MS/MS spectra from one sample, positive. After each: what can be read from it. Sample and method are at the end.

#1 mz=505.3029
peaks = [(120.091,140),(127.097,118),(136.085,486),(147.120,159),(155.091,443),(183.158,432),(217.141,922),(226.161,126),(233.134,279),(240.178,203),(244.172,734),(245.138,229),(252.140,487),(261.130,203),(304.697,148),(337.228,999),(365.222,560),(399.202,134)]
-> C26H41N4O6+; most likely C26H40N4O6 as [M+H]+. No structure assigned. This scan alone may not settle the call. It comes off at 198 s.
Peak formulas, by exact mass: 127.097 C5H11N4+ | 226.161 C16H20N+ | 233.134 C18H17+ | 240.178 C17H22N+ | 244.172 C16H22NO+ | 245.138 C12H21O5+ | 252.140 C17H18NO+ | 261.130 C19H17O+

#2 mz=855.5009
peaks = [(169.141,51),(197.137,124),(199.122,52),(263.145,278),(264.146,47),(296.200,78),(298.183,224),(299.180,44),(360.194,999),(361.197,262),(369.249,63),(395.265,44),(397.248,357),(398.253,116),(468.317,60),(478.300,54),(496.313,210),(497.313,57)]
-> C43H67N8O10+; most likely C43H66N8O10 as [M+H]+. No structure assigned. It comes off at 233 s.
Ranked candidates for C43H66N8O10 [M+H]+: CC(C)C(NC(=O)C(NC(=O)C1CCCN1C(=O)C(N)C(C)O)C(C)C)C(=O)NC(C(=O)N1CCCC1C(=O)N1CCCC1C(=O)NC(Cc1ccccc1)C(=O)O)C(C)C: 16% | not listed: 84%

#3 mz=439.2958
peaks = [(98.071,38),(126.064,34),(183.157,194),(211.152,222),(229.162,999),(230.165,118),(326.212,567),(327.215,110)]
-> Tentative composition C22H39N4O5+. This scan alone may not settle the call. It comes off at 178 s.
Peak formulas, by exact mass: 229.162 C16H21O+

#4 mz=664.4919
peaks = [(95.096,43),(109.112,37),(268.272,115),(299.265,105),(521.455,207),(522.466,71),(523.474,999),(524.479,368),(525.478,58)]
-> C35H71NO8P+; most likely C35H70NO8P as [M+H]+. No structure assigned. This scan alone may not settle the call. It comes off at 584 s.
Peak formulas, by exact mass: 522.466 C29H65NO4P+ | 523.474 C33H63O4+

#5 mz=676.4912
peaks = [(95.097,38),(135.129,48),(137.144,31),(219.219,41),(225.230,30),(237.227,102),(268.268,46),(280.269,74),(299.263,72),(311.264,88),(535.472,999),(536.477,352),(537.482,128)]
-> Tentative composition C36H71NO8P+. This scan alone may not settle the call. It comes off at 579 s.
Peak formulas, by exact mass: 268.268 C17H34NO+ | 535.472 C34H63O4+

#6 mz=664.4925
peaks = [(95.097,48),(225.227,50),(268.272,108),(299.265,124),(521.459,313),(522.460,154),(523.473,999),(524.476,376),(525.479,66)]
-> Probably PE 30:0, C35H70NO8P, as [M+H]+. This scan alone may not settle the call. It comes off at 548 s.
Peak formulas, by exact mass: 521.459 C33H61O4+ | 523.473 C33H63O4+

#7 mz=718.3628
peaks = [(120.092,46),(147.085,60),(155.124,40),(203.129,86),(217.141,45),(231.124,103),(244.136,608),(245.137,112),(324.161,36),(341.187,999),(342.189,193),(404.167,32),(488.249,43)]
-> Tentative composition C34H52N7O8S+. It comes off at 197 s.
Peak formulas, by exact mass: 147.085 C7H15OS+ | 217.141 C7H17N6O2+

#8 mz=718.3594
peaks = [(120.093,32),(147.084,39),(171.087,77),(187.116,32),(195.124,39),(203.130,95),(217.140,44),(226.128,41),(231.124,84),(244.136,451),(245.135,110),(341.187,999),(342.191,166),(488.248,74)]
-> Tentative composition C34H52N7O8S+. It comes off at 175 s.

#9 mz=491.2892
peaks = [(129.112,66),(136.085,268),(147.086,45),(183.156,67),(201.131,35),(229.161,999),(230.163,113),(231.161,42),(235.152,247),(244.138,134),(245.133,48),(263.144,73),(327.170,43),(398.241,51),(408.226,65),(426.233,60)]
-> Tentative composition C25H39N4O6+. This scan alone may not settle the call. It comes off at 179 s.
Peak formulas, by exact mass: 129.112 C5H13N4+ | 229.161 C16H21O+ | 235.152 C18H19+ | 245.133 C19H17+ | 263.144 C19H19O+

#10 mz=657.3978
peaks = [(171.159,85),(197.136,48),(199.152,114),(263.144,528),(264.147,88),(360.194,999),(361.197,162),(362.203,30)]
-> Likely CC(C)C(N)C(=O)NC(C(=O)NC(C(=O)N1CCCC1C(=O)N1CCCC1C(=O)NC(Cc1ccccc1)C(=O)O)C(C)C)C(C)C or a close isomer (C34H52N6O7, [M+H]+). It comes off at 216 s.
Peak formulas, by exact mass: 263.144 C19H19O+
Ranked candidates for C34H52N6O7 [M+H]+: CC(C)C(N)C(=O)NC(C(=O)NC(C(=O)N1CCCC1C(=O)N1CCCC1C(=O)NC(Cc1ccccc1)C(=O)O)C(C)C)C(C)C: 76% | not listed: 24%

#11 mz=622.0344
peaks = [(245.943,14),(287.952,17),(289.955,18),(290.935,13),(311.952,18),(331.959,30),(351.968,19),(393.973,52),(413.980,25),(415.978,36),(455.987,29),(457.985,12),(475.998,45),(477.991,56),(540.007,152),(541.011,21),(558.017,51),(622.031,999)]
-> Reads as inorganic or metal-containing ion. This scan alone may not settle the call. It comes off at 566 s.

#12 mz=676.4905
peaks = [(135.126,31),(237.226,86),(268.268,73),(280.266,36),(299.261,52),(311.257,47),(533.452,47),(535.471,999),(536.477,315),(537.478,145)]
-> Tentative composition C36H71NO8P+. This scan alone may not settle the call. It comes off at 648 s.
Peak formulas, by exact mass: 299.261 C18H35O3+ | 311.257 C19H35O3+

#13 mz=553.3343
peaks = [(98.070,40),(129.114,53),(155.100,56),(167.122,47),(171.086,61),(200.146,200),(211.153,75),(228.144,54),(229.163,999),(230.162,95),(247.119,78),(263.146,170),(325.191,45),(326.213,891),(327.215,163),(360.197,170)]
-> The ion is C26H45N6O7+. This scan alone may not settle the call. It comes off at 192 s.
Peak formulas, by exact mass: 129.114 C5H13N4+ | 200.146 C14H18N+ | 228.144 C9H18N5O2+ | 230.162 C9H20N5O2+ | 325.191 C15H25N4O4+

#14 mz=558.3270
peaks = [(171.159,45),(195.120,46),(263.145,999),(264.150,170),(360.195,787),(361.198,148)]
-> [M+H]+ of C29H43N5O6; a weak lead is CC(C)C(N)C(=O)NC(C(=O)N1CCCC1C(=O)N1CCCC1C(=O)NC(Cc1ccccc1)C(=O)O)C(C)C or something close to it. This scan alone may not settle the call. It comes off at 190 s.
Peak formulas, by exact mass: 263.145 C19H19O+ | 360.195 C19H26N3O4+
Ranked candidates for C29H43N5O6 [M+H]+: CC(C)C(N)C(=O)NC(C(=O)N1CCCC1C(=O)N1CCCC1C(=O)NC(Cc1ccccc1)C(=O)O)C(C)C: 65% | not listed: 35%

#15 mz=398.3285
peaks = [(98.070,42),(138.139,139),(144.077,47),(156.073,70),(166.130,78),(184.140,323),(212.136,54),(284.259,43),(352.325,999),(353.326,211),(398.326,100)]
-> Tentative composition C23H44NO4+. It comes off at 435 s.
Peak formulas, by exact mass: 284.259 C17H34NO2+ | 352.325 C22H42NO2+ (CH2O2 lost) | 398.326 precursor

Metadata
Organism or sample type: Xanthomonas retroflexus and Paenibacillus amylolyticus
MS platform: microTOF LC
Medium: 50% tryptic soy agar
Treatment: co-culture interaction zone
Extract: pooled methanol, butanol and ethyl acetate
Time: 48 h
Data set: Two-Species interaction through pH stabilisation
Keywords: Metabolomics, Bacteria
